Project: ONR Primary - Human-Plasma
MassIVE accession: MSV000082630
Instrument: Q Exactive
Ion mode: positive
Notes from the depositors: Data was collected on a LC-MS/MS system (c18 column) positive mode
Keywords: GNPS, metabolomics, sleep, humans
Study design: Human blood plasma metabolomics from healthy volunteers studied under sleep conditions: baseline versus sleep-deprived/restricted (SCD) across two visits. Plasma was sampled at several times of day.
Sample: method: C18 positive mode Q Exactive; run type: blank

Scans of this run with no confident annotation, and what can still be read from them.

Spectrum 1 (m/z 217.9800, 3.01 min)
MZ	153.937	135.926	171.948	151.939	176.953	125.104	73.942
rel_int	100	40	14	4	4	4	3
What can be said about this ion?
Reads as inorganic or metal-containing ion. (p = 0.80)

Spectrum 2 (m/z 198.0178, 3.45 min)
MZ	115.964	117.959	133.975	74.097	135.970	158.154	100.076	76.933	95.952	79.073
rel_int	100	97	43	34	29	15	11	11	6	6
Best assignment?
Reads as inorganic or metal-containing ion. (p = 0.80)

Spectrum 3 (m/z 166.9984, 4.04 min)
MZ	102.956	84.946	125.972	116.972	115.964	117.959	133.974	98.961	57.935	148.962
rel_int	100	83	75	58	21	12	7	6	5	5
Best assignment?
Reads as inorganic or metal-containing ion. (p = 0.80)

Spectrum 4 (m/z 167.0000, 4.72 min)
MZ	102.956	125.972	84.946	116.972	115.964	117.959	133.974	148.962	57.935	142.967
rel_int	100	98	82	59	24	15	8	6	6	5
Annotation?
Reads as inorganic or metal-containing ion. (p = 0.80)

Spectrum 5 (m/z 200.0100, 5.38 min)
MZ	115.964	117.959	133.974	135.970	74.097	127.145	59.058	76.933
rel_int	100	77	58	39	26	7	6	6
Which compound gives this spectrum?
Reads as inorganic or metal-containing ion. (p = 0.80)

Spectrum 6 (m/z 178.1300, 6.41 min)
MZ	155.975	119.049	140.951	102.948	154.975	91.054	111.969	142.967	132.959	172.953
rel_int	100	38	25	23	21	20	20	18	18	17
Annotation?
Not annotated.

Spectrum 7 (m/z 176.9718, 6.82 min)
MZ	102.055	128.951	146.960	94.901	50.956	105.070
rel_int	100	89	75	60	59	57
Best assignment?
Reads as inorganic or metal-containing ion. (p = 0.65)

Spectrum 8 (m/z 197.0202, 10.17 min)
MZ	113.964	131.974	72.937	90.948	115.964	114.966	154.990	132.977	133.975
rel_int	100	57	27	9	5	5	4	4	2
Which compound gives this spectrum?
Reads as inorganic or metal-containing ion. (p = 0.80)
